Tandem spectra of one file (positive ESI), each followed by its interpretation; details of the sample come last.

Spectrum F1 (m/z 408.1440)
56.0503 <238> [C3H6N+]
61.0114 <44> [C2H5S+]
84.0450 <352> [C4H6NO+]
102.0554 <137> [C4H8NO2+]
104.0533 <789> [C4H10NS+]
122.0603 <75> [C7H8NO+]
130.0500 <260> [C5H8NO3+]
133.0320 <554> [C5H9O2S+]
150.0587 <1000> [C5H12NO2S+]
168.0658 <162> [C8H10NO3+]
170.0630 <54>
195.0748 <33>
196.0603 <49>
216.0700 <220> [C9H14NO3S+]
222.8910 <66>
241.0823 <38>
262.0742 <85>
279.1017 <181> [C10H19N2O5S+]
332.6511 <31>
ID: [M+H]+ of C15H25N3O8S; best candidate, uncertain: gamma-Glutamyl-gamma-glutamyl-methionine, CSCCC(NC(=O)CCC(NC(=O)CCC(N)C(=O)O)C(=O)O)C(=O)O. Class: Carboxylic acids and derivatives. Eluted at 1.8 min.
Ranked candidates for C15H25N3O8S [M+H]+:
  gamma-Glutamyl-gamma-glutamyl-methionine, CSCCC(NC(=O)CCC(NC(=O)CCC(N)C(=O)O)C(=O)O)C(=O)O 53%
  not listed 47%

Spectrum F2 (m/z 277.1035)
84.0452 <1000> [C4H6NO+]
86.0972 <149> [C5H12N+]
102.0556 <232> [C4H8NO2+]
102.0917 <135> [C5H12NO+]
130.0503 <369> [C5H8NO3+]
131.0177 <63>
148.0611 <238> [C5H10NO4+]
148.0967 <86> [C6H14NO3+]
223.1225 <154>
228.0646 <52>
241.0826 <167> [C10H13N2O5+ (2 H2O lost)]
259.0913 <57>
ID: [M+H]+ of C10H16N2O7; a weak lead is Glu-glu, NC(CCC(=O)O)C(=O)NC(CCC(=O)O)C(=O)O or something close to it. Class: Carboxylic acids and derivatives. Eluted at 1.9 min.
Ranked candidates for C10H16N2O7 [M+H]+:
  Glu-glu, NC(CCC(=O)O)C(=O)NC(CCC(=O)O)C(=O)O 39%
  .gamma.-Glutamyl-L-glutamic Acid, NC(CCC(=O)NC(CCC(=O)O)C(=O)O)C(=O)O 7%
  not listed 54%

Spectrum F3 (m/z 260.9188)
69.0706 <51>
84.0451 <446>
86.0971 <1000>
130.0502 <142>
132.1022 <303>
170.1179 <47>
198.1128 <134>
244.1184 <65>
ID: No annotation. Eluted at 2.2 min.

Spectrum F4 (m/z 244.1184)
69.0706 <252> [C5H9+]
73.0292 <48> [C3H5O2+]
73.0655 <92> [C4H9O+]
84.0451 <20>
85.0291 <117> [C4H5O2+]
86.0971 <235> [C5H12N+]
97.0654 <64> [C6H9O+]
115.0758 <23>
130.0502 <126> [C5H8NO3+]
141.0912 <33>
142.0502 <763> [C6H8NO3+]
156.0658 <53> [C7H10NO3+ (C4H8O2 lost)]
169.0862 <642> [C9H13O3+ (C2H5NO2 lost)]
198.1128 <1000> [C10H16NO3+ (CH2O2 lost)]
244.1182 <520> [precursor]
ID: Likely formula C11H17NO5 ([M+H]+, ion C11H18NO5+). Class: Carboxylic acids and derivatives. Eluted at 2.5 min.
Ranked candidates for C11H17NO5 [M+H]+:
  CC(C)CC(C(=O)O)N1CC(C(=O)O)CC1=O 37%
  CCC(C)C(C(=O)O)N1CC(C(=O)O)CC1=O 5%
  not listed 58%

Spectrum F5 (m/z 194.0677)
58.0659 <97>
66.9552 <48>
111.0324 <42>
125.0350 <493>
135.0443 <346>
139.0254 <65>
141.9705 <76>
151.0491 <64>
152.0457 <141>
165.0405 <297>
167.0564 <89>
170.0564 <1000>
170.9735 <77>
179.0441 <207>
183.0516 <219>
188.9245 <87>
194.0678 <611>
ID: The ion is C7H8N5O2+. Possibly formed in the source. Eluted at 2.9 min.

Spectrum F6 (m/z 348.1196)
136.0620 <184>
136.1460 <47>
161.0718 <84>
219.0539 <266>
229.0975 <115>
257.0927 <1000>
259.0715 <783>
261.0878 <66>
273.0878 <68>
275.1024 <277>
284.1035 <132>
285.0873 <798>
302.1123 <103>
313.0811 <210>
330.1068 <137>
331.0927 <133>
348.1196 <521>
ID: Tentative composition C16H18N3O6+. Eluted at 3.1 min.

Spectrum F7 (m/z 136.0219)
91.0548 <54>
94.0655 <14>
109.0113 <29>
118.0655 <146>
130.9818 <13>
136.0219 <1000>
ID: Tentative composition C7H6NS+. Eluted at 3.2 min.

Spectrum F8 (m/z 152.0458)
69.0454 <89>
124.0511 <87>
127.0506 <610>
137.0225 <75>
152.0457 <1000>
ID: Tentative composition C6H6N3O2+. Eluted at 3.5 min.

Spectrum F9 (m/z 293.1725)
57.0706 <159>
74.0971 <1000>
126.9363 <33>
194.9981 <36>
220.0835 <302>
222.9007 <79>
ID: Low-mass fragments fit 74.0971 C4H12N+, 57.0706 C4H9+. Eluted at 3.8 min.

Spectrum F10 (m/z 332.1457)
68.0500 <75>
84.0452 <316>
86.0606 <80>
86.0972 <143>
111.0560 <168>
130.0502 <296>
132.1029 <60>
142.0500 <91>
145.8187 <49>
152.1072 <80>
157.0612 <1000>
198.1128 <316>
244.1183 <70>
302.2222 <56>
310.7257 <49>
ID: Low-mass fragments fit 157.0612 C6H9N2O3+, 132.1029 C6H14NO2+, 130.0502 C5H8NO3+, 111.0560 C5H7N2O+, 86.0972 C5H12N+, 86.0606 C4H8NO+, 84.0452 C4H6NO+, 68.0500 C4H6N+. Eluted at 3.9 min.

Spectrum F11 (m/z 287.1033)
75.9860 <37>
76.0157 <40>
88.9812 <38>
96.0448 <210> [C5H6NO+]
98.0232 <42> [C4H4NO2+]
130.0655 <621> [C9H8N+]
132.0449 <274> [C8H6NO+]
158.0603 <1000> [C10H8NO+]
213.1025 <65> [C13H13N2O+ (C2H2O3 lost)]
223.0860 <65>
225.1034 <42> [C14H13N2O+ (CH2O3 lost)]
241.0973 <446>
ID: Likely formula C15H14N2O4 ([M+H]+, ion C15H15N2O4+). Eluted at 4.1 min.

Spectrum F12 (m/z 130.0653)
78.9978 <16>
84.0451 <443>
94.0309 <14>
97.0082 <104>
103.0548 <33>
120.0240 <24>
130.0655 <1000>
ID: Tentative composition C9H8N+. Eluted at 4.3 min.

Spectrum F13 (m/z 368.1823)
72.0813 <266> [C4H10N+]
122.0600 <127> [C7H8NO+]
139.0871 <289> [C7H11N2O+]
140.1077 <77> [C8H14NO+]
156.1026 <111> [C8H14NO2+]
162.0913 <229> [C10H12NO+]
177.1020 <270>
184.0973 <1000> [C9H14NO3+]
205.0976 <188> [C11H13N2O2+]
208.0966 <101>
220.9069 <200>
223.1070 <124>
230.1034 <396> [C10H16NO5+]
251.1030 <819> [C12H15N2O4+]
332.8011 <62>
334.7917 <65>
368.1811 <243> [precursor]
ID: Tentative composition C17H26N3O6+. Class: Carboxylic acids and derivatives. Eluted at 5.3 min.

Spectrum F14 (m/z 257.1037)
56.9625 <18>
171.9290 <20>
186.1029 <609> [C11H12N3+ (C2HNO2 lost)]
214.0981 <277> [C12H12N3O+ (HNCO lost)]
229.8130 <20>
257.1036 <1000> [precursor]
ID: [M+H]+ of C13H12N4O2; a weak lead is Lumiflavin, Cc1cc2nc3c(O)nc(=O)nc-3n(C)c2cc1C or something close to it. Class: Pteridines and derivatives. Eluted at 5.3 min.
Ranked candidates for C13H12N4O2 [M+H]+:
  Lumiflavin, Cc1cc2nc3c(O)nc(=O)nc-3n(C)c2cc1C 39%
  8,9,10-trimethylbenzo[g]pteridine-2,4-dione, Cc1ccc2nc3c(=O)[nH]c(=O)nc-3n(C)c2c1C 6%
  not listed 55%

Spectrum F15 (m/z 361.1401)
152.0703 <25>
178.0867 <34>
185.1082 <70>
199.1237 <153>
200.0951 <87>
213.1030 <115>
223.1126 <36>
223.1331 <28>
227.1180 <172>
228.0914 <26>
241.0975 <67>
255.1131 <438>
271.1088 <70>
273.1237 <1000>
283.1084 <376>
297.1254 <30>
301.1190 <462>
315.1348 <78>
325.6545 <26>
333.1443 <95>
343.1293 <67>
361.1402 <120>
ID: Likely formula C18H20N2O6 ([M+H]+, ion C18H21N2O6+). Eluted at 5.4 min.

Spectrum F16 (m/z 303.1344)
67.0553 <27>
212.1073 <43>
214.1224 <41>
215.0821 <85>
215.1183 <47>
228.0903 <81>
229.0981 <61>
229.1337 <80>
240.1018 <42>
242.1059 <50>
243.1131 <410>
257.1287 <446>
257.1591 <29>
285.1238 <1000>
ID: Likely formula C16H18N2O4 ([M+H]+, ion C16H19N2O4+). Eluted at 6.0 min.

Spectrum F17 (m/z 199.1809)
51.0616 <28>
59.0666 <31>
59.9709 <27>
72.0450 <65> [C3H6NO+]
74.0971 <1000> [C4H12N+]
78.8948 <30>
80.0447 <27>
83.0859 <60> [C6H11+]
100.0763 <261> [C5H10NO+ (C6H13N lost)]
122.1425 <34>
124.9407 <31>
177.9418 <29>
185.1311 <29>
194.9434 <91>
197.1688 <30>
199.1808 <210> [precursor]
ID: Tentative composition C11H23N2O+. This spectrum alone may not be enough to confirm it. Eluted at 7.0 min.
Ranked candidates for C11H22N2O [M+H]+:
  3-cyclohexyl-1,1-diethylurea, CCN(CC)C(=O)NC1CCCCC1 14%
  not listed 86%

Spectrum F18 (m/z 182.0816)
108.0814 <45> [C7H10N+ (C2H2O3 lost)]
116.9666 <101>
136.0761 <96> [C8H10NO+ (CH2O2 lost)]
139.9823 <129>
156.9986 <21>
164.0709 <1000> [C9H10NO2+ (H2O lost)]
182.0816 <104> [precursor]
ID: Likely formula C9H11NO3 ([M+H]+, ion C9H12NO3+). Eluted at 7.3 min.

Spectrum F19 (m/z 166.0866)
51.9927 <50>
58.0659 <58> [C3H8N+]
70.0645 <47> [C4H8N+ (C5H4O2 lost)]
77.9441 <57>
82.0658 <513> [C5H8N+ (C4H4O2 lost)]
93.0700 <62> [C7H9+ (C2H3NO2 lost)]
110.0965 <192> [C7H12N+ (C2O2 lost)]
118.0867 <502>
124.0875 <65>
166.0864 <1000> [precursor]
ID: Tentative composition C9H12NO2+. This spectrum alone may not be enough to confirm it. Eluted at 7.7 min.

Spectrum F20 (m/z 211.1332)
69.0706 <25>
71.0499 <153> [C4H7O+]
95.0859 <39>
107.0859 <36>
109.1015 <24>
111.0444 <221> [C6H7O2+]
111.0809 <39>
113.0601 <58> [C6H9O2+ (C6H10O lost)]
123.0807 <1000> [C8H11O+ (C4H8O2 lost)]
125.0965 <173> [C8H13O+ (C4H6O2 lost)]
127.0755 <36>
141.0913 <84> [C8H13O2+ (C4H6O lost)]
151.1120 <145> [C10H15O+ (C2H4O2 lost)]
153.0913 <820> [C9H13O2+ (C3H6O lost)]
165.1277 <99> [C11H17O+ (CH2O2 lost)]
169.1220 <30>
193.1230 <74> [C12H17O2+ (H2O lost)]
211.1330 <864> [precursor]
ID: Likely formula C12H18O3 ([M+H]+, ion C12H19O3+). Eluted at 7.9 min.

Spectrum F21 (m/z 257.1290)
120.0443 <51> [C7H6NO+]
140.0689 <88>
184.0752 <76>
184.1126 <198> [C13H14N+ (C2H3NO2 lost)]
197.0836 <119> [C13H11NO+•]
200.0945 <254> [C12H12N2O+•]
201.1385 <141>
212.1076 <256> [C14H14NO+ (CH3NO lost)]
213.0653 <116>
213.1021 <78>
214.0740 <52>
214.1097 <113>
227.0815 <87>
228.0897 <561> [C13H12N2O2+•]
229.0971 <428>
229.1333 <1000>
239.1171 <88>
240.1023 <95> [C15H14NO2+ (NH3 lost)]
241.0977 <196> [C14H13N2O2+ (CH4 lost)]
242.1052 <704> [C14H14N2O2+•]
242.1315 <80>
257.1288 <805> [precursor]
ID: The ion is C15H17N2O2+. This scan alone may not settle the call. Eluted at 8.4 min.

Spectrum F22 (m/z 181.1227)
60.9611 <42>
79.0549 <39> [C6H7+]
81.0706 <54> [C6H9+]
93.0700 <98> [C7H9+ (C4H8O2 lost)]
95.0856 <107> [C7H11+ (C4H6O2 lost)]
97.0651 <36> [C6H9O+ (C5H8O lost)]
107.0861 <184> [C8H11+ (C3H6O2 lost)]
116.9622 <32>
121.1011 <133> [C9H13+ (C2H4O2 lost)]
135.1173 <357> [C10H15+ (CH2O2 lost)]
139.0754 <75> [C8H11O2+ (C3H6 lost)]
145.1017 <81> [C11H13+ (2 H2O lost)]
163.1119 <258> [C11H15O+ (H2O lost)]
181.1226 <1000> [precursor]
ID: Likely Dihydroactinidiolide, CC1(C)CCCC2(C)OC(=O)C=C12 (C11H16O2, [M+H]+). Class: Benzofurans. Eluted at 9.1 min.
Ranked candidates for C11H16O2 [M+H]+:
  Dihydroactinidiolide, CC1(C)CCCC2(C)OC(=O)C=C12 83%
  not listed 17%

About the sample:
Organism or sample type: Synechococcus elongatus
Instrument: Q Exactive HF
Preparation in this study: Cell pellets from exponentially growing cultures extracted with 20% or 80% MeOH; CutA protein flow-injected with extract; Q Exactive HF.
Sample metadata: extract: 80% methanol; genotype: wild type; treatment: CutA protein flow injection
Data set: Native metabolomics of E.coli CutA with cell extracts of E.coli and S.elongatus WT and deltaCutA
Tags: CutA, native metabolomics
